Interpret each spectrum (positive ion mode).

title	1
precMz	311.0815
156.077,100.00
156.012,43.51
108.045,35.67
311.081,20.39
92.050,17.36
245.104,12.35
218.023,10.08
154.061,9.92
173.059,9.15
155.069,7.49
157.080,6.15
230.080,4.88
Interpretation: Likely Sulfadimethoxine, COc1cc(NS(=O)(=O)c2ccc(N)cc2)nc(OC)n1 (C12H14N4O4S, [M+H]+). Class: Benzene and substituted derivatives. Confidence 0.79. Observed at 275 s.
Assigned peaks: 311.081 = precursor; 245.104 = C12H13N4O2+ (H2O2S lost); 218.023 = C6H8N3O4S+ (*S(=O)(=O)Nc1cc(OC)nc(OC)n1); 156.077 = C6H10N3O2+ (*Nc1cc(OC)nc(OC)n1); 156.012 = C6H6NO2S+ (*S(=O)(=O)c1ccc(N)cc1); 154.061 = C6H8N3O2+ (*Nc1cc(OC)nc(OC)n1); 108.045 = C6H6NO+; 92.050 = C6H6N+ (*c1ccc(N)cc1)
Possible structures for C12H14N4O4S [M+H]+ (probability): 0.79 Sulfadimethoxine, COc1cc(NS(=O)(=O)c2ccc(N)cc2)nc(OC)n1; 0.09 sulphamoprine, COc1cc(OC)nc(NS(=O)(=O)c2ccc(N)cc2)n1; 0.05 Sulfadoxine, COc1ncnc(NS(=O)(=O)c2ccc(N)cc2)c1OC; 0.07 none of these

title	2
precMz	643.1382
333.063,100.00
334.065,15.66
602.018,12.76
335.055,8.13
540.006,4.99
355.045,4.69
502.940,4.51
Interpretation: Best ion formula, uncertain: C24H28N8NaO8S2+. Confidence 0.79. Observed at 277 s.

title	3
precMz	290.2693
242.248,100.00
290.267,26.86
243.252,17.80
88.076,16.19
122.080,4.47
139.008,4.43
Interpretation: Ion C16H36NO3+, likely [M+H]+ of C16H35NO3; structure open. Confidence 0.81. Observed at 359 s.
Assigned peaks: 290.267 = precursor; 242.248 = C15H32NO+ (CH4O2 lost); 122.080 = C4H12NO3+ (C12H24 lost); 88.076 = C4H10NO+
Possible structures for C16H35NO3 [M+H]+ (probability): 0.46 N,N-bis(2-hydroxyethyl)dodecan-1-amine oxide, CCCCCCCCCCCC[N+]([O-])(CCO)CCO; 0.54 none of these

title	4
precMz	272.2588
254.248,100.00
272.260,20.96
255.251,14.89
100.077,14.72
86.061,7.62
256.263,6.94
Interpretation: Ion C16H34NO2+, likely [M+H]+ of C16H33NO2; structure open. Confidence 0.80. Observed at 362 s.
Assigned peaks: 272.260 = precursor; 254.248 = C16H32NO+ (H2O lost); 100.077 = C5H10NO+ (C11H24O lost)
Possible structures for C16H33NO2 [M+H]+ (probability): 0.11 CCCCCCCCCCCCN1CCOC(O)C1 (in silico); 0.89 none of these

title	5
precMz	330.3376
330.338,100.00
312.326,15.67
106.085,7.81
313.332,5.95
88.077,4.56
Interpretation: Ion formula C20H44NO2+; adduct and structure open. Observed at 432 s.

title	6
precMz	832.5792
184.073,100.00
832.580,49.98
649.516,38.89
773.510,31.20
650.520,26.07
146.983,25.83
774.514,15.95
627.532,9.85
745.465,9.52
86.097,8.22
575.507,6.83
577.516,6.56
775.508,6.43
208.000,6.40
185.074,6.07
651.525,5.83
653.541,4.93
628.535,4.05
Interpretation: Best ion formula, uncertain: C46H84NNaO8P+. Class: Glycerophospholipids. Confidence 0.61. Observed at 541 s.
Assigned peaks: 832.580 = precursor; 773.510 = C43H75NaO8P+ (C3H9N lost); 627.532 = C39H72NaO4+; 577.516 = C35H70NaO4+; 146.983 = C2H5NaO4P+; 86.097 = C5H12N+

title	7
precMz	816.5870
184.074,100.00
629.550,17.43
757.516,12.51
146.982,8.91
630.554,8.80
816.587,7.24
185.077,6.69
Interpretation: Best ion formula, uncertain: C46H84NNaO7P+. Class: Glycerophospholipids. Confidence 0.85. Observed at 570 s.
Assigned peaks: 816.587 = precursor; 757.516 = C43H75NaO7P+ (C3H9N lost); 146.982 = C2H5NaO4P+

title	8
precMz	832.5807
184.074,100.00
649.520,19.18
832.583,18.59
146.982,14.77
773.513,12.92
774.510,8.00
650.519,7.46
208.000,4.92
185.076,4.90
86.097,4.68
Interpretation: Best ion formula, uncertain: C46H84NNaO8P+. Confidence 0.61. Observed at 572 s.
Assigned peaks: 832.583 = precursor; 146.982 = C2H5NaO4P+; 86.097 = C5H12N+

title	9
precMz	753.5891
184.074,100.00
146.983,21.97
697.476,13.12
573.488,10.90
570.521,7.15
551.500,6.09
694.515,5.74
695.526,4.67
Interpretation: Best ion formula, uncertain: C41H83N2NaO6P+. Confidence 0.67. Observed at 575 s.
Assigned peaks: 694.515 = C38H74NNaO6P+ (C3H9N lost); 570.521 = C36H69NNaO2+ (C5H14NO4P lost); 146.983 = C2H5NaO4P+

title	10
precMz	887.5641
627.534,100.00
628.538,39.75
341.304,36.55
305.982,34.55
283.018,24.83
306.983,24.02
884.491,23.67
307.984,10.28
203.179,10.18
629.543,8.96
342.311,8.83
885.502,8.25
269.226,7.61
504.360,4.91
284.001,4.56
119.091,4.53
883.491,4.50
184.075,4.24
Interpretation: Ion C45H85NaO13P+, likely [M+Na]+ of C45H85O13P; structure open. A better scan would help confirm this. Confidence 0.88. Observed at 587 s.
Assigned peaks: 341.304 = C21H41O3+; 306.983 = C7H9NaO10P+; 283.018 = C6H13NaO9P+; 269.226 = C20H29+; 203.179 = C15H23+

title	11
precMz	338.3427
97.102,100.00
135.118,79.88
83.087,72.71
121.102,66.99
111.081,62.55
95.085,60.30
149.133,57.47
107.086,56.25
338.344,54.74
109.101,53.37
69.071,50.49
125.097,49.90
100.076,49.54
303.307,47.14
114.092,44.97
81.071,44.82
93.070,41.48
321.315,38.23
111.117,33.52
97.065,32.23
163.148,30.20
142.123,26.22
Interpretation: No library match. No confident formula. Neutral losses: NH3 to 321.315. Observed at 588 s.

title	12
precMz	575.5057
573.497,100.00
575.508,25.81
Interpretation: Ion formula C37H67O4+; adduct and structure open. A better scan would help confirm this. Some main peaks are unassigned, so the spectrum may be mixed. Observed at 603 s.

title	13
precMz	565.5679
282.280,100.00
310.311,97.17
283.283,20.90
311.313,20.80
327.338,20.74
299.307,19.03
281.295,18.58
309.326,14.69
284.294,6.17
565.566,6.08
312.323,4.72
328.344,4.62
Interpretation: [M+H]+ of C36H72N2O2; a weak lead is N-[2-(hexadecanoylamino)ethyl]octadecanamide, CCCCCCCCCCCCCCCCCC(=O)NCCNC(=O)CCCCCCCCCCCCCCC or something close to it. Class: Fatty Acyls. Confidence 0.52. Observed at 611 s.
Assigned peaks: 565.566 = precursor; 327.338 = C20H43N2O+; 310.311 = C20H40NO+; 309.326 = C20H41N2+; 299.307 = C18H39N2O+; 284.294 = C18H38NO+; 282.280 = C18H36NO+; 281.295 = C18H37N2+
Possible structures for C36H72N2O2 [M+H]+ (probability): 0.49 N-[2-(hexadecanoylamino)ethyl]octadecanamide, CCCCCCCCCCCCCCCCCC(=O)NCCNC(=O)CCCCCCCCCCCCCCC; 0.51 none of these

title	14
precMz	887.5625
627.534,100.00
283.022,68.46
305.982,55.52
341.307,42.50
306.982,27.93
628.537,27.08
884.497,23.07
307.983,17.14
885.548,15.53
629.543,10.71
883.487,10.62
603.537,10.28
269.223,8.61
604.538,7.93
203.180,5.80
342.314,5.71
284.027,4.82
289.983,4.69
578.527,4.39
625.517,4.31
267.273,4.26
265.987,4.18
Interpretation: Best ion formula, uncertain: C47H84O13P+. Observed at 618 s.

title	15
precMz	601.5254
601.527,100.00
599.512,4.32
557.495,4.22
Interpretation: Likely inorganic or metal-containing ion. A better scan would help confirm this. Confidence 0.74. Observed at 632 s.

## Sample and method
Source given for the study: food metagenome
Acquired on: maXis
Study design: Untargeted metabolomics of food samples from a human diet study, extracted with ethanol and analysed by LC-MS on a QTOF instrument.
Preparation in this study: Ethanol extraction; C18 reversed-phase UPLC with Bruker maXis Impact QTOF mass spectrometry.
Extract: ethanol
Material: food
Method: C18 RP-UPLC, Bruker maXis Impact QTOF
Dataset: ONR - Human Diet - QTOF
Tags: food
